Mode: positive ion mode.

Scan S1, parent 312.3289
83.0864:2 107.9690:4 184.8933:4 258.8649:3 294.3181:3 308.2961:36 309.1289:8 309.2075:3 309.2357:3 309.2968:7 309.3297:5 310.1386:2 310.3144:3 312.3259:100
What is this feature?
Low-mass fragments fit 83.0864 C6H11+. Formula: undetermined. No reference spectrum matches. RT 16.9 min.

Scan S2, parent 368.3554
184.8909:5 282.3152:100[C19H40N+ (loss of C4H6O2)] 283.3199:19 284.8168:4 298.3092:3 308.3324:7[C21H42N+ (loss of C2H4O2)] 326.3409:47[C21H44NO+ (loss of C2H2O)] 327.3458:11 365.1355:10 368.3516:37[C23H46NO2+ precursor]
What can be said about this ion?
Composition C23H46NO2+; not identified further. This scan alone may not settle the call. Estimated probability 0.96. RT 16.9 min.

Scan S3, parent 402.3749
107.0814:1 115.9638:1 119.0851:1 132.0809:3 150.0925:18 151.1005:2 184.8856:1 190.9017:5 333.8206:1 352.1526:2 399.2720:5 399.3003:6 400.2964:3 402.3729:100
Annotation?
Best ion formula, uncertain: C27H48NO+. This scan alone may not settle the call. RT 17.0 min.

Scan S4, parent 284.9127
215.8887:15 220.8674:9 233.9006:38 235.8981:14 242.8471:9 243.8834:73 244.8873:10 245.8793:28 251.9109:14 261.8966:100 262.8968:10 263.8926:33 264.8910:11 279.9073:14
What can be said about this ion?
Reads as inorganic or metal-containing ion. Estimated probability 0.80. RT 17.1 min.

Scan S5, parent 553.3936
95.0104:8[C3H4NaO2+] 115.9642:15 117.9583:10 190.9001:3 263.1978:7[C15H28NaO2+] 313.1815:100[C15H30NaO3S+] 314.1855:15 315.1775:11 527.9915:4 550.6288:16 551.6367:7 553.3897:98[C30H58NaO5S+ precursor]
What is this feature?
Best ion formula, uncertain: C30H58NaO5S+. Estimated probability 0.59. RT 17.1 min.
Possible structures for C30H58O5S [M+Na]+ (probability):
- 0.48 Didodecyl 3,3'-sulphinylbispropionate, CCCCCCCCCCCCOC(=O)CC[S+]([O-])CCC(=O)OCCCCCCCCCCCC
- 0.52 other

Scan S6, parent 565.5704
281.2955:42[C18H37N2+] 282.2802:100[C18H36NO+] 283.2816:19 284.2868:3 299.3060:86[C18H39N2O+] 300.3091:16 309.3263:42[C20H41N2+] 310.3113:89[C20H40NO+] 311.3145:18 327.3370:78[C20H43N2O+] 328.3398:19 565.5654:76[C36H73N2O2+ precursor]
What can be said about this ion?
Likely N-[2-(hexadecanoylamino)ethyl]octadecanamide, CCCCCCCCCCCCCCCCCC(=O)NCCNC(=O)CCCCCCCCCCCCCCC or a close isomer (C36H72N2O2, [M+H]+). Estimated probability 0.73. RT 17.2 min.
Possible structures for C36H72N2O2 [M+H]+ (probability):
- 0.73 N-[2-(hexadecanoylamino)ethyl]octadecanamide, CCCCCCCCCCCCCCCCCC(=O)NCCNC(=O)CCCCCCCCCCCCCCC
- 0.27 other

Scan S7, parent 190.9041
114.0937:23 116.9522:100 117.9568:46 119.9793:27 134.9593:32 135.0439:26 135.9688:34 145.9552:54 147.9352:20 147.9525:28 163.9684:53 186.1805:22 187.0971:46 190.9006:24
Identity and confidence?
Reads as inorganic or metal-containing ion. This scan alone may not settle the call. Estimated probability 0.78. RT 17.2 min.

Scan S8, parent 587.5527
190.9011:1 219.1719:1[C13H24NaO+] 309.3260:1[C20H41N2+] 327.3383:1[C20H43N2O+] 447.3405:1 587.5483:100[C36H72N2NaO2+ precursor]
Which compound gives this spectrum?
Likely formula C36H72N2O2 ([M+Na]+, ion C36H72N2NaO2+). Estimated probability 0.74. RT 17.2 min.
Possible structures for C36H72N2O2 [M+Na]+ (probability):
- 0.43 N-[4-(hexadecanoylamino)butyl]hexadecanamide, CCCCCCCCCCCCCCCC(=O)NCCCCNC(=O)CCCCCCCCCCCCCCC
- 0.09 N-[2-(hexadecanoylamino)ethyl]octadecanamide, CCCCCCCCCCCCCCCCCC(=O)NCCNC(=O)CCCCCCCCCCCCCCC
- 0.48 other

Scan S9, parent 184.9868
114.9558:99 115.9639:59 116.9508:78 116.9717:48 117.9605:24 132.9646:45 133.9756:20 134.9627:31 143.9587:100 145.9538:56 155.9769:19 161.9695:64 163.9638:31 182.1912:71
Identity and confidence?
Reads as inorganic or metal-containing ion. Estimated probability 0.80. RT 17.3 min.

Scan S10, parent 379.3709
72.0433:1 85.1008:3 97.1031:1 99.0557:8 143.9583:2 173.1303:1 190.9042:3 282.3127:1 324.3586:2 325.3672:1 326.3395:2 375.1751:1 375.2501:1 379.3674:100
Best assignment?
Low-mass fragments fit 99.0557 C4H7N2O+, 85.1008 C6H13+. Formula: undetermined. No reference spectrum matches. RT 17.3 min.

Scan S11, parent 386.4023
85.0662:10 282.3165:56[C19H40N+] 283.3213:11 284.3316:69[C19H42N+] 285.3347:13 300.3259:52[C19H42NO+ (loss of C5H10O)] 301.3280:12 368.3904:100[C24H50NO+ (loss of H2O)] 369.3943:21 382.4023:25 383.2754:15 383.4088:11 384.2807:6 386.3988:94[C24H52NO2+ precursor]
What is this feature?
Best ion formula, uncertain: C24H52NO2+. Estimated probability 0.76. RT 17.4 min.

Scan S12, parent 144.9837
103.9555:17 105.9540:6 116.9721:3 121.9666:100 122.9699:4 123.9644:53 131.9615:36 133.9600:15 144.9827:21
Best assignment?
Reads as inorganic or metal-containing ion. Estimated probability 0.80. RT 17.4 min.

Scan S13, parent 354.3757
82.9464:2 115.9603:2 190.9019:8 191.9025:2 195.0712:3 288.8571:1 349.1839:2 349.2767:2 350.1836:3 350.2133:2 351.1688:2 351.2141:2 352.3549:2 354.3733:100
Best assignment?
Formula: undetermined. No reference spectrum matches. RT 17.5 min.

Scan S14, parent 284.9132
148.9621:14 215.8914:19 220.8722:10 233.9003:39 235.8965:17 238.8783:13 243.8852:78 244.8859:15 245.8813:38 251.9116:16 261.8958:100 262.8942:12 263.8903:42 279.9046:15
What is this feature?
Reads as inorganic or metal-containing ion. Estimated probability 0.80. RT 17.5 min.

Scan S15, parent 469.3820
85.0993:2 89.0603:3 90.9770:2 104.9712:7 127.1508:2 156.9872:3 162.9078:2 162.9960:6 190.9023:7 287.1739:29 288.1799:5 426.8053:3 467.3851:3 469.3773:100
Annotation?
Low-mass fragments fit 89.0603 C4H9O2+. Formula candidates: C26H55NaO3P+ 0.11. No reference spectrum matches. RT 17.8 min.

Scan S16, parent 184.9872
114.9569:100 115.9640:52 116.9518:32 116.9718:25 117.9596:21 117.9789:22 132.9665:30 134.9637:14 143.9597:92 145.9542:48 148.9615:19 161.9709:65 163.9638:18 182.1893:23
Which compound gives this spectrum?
Reads as inorganic or metal-containing ion. Estimated probability 0.80. RT 18.0 min.

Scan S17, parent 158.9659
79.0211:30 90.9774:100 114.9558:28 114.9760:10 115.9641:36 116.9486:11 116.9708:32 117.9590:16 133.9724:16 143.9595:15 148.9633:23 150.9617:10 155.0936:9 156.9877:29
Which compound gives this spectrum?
Reads as inorganic or metal-containing ion. Estimated probability 0.65. RT 18.3 min.

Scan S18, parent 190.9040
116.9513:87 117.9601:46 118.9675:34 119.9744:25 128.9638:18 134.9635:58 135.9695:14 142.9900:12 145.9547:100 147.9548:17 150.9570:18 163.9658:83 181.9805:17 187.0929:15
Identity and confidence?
Reads as inorganic or metal-containing ion. Estimated probability 0.80. RT 18.3 min.

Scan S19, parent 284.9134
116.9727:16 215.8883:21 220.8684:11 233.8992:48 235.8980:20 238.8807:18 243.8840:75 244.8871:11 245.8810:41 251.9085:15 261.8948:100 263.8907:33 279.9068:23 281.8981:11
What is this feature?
Reads as inorganic or metal-containing ion. Estimated probability 0.80. RT 18.4 min.

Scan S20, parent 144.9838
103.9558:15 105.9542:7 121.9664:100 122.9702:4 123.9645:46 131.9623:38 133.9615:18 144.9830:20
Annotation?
Reads as inorganic or metal-containing ion. Estimated probability 0.80. RT 18.5 min.

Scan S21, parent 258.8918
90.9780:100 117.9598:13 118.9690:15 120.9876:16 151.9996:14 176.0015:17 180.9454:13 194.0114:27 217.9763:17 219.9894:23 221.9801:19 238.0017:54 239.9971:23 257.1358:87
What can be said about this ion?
Reads as inorganic or metal-containing ion. This scan alone may not settle the call. Estimated probability 0.72. RT 18.5 min.

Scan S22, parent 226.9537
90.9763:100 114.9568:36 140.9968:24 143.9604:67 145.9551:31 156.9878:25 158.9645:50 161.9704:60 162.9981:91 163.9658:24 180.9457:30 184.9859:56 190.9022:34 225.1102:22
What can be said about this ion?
Reads as inorganic or metal-containing ion. Estimated probability 0.80. RT 18.5 min.

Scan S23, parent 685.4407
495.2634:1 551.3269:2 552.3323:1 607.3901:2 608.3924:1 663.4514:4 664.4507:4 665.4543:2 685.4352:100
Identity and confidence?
Composition C42H63NaO4P+; not identified further. RT 18.7 min.

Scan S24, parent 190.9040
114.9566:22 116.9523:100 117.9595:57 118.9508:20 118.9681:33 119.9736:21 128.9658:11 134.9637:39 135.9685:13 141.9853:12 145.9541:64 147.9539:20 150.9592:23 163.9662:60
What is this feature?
Reads as inorganic or metal-containing ion. Estimated probability 0.80. RT 18.8 min.

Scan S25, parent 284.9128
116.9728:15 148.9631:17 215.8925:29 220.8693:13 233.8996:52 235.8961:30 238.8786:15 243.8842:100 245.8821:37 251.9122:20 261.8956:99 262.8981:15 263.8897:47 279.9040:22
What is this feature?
Reads as inorganic or metal-containing ion. Estimated probability 0.80. RT 18.9 min.

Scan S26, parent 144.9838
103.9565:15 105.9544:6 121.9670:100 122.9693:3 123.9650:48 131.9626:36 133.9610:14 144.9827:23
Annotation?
Reads as inorganic or metal-containing ion. Estimated probability 0.80. RT 18.9 min.

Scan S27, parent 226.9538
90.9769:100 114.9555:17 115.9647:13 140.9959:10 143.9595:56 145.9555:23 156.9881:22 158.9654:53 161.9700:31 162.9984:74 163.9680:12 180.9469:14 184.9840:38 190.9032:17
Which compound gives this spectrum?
Reads as inorganic or metal-containing ion. Estimated probability 0.80. RT 19.0 min.

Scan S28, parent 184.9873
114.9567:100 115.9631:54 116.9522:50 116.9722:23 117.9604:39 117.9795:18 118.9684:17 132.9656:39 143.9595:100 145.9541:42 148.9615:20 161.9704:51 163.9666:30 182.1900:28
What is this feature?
Reads as inorganic or metal-containing ion. Estimated probability 0.80. RT 19.2 min.

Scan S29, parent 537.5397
281.2957:41[C18H37N2+] 282.2803:100[C18H36NO+] 283.2830:22 299.3059:84[C18H39N2O+] 300.3092:19 537.5363:39[C34H69N2O2+ precursor]
Annotation?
Tentatively N-[2-(hexadecanoylamino)ethyl]hexadecanamide, CCCCCCCCCCCCCCCC(=O)NCCNC(=O)CCCCCCCCCCCCCCC or a related isomer (C34H68N2O2, [M+H]+). Estimated probability 0.68. RT 19.3 min.
Possible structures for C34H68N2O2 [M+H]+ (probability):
- 0.68 N-[2-(hexadecanoylamino)ethyl]hexadecanamide, CCCCCCCCCCCCCCCC(=O)NCCNC(=O)CCCCCCCCCCCCCCC
- 0.32 other

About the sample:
Mass spectrometer: Maxis II HD Bruker q-TOF
Study design: A spectral library dataset of NIH natural products plate 15 acquired with different MS/MS precursor filtering (isolation) windows from 0.5 to 10 Da. The design tests how window width affects acquisition; blanks are included.
Sample: method: filtering window 10 Da; material: NIH natural products library plate 15
Project: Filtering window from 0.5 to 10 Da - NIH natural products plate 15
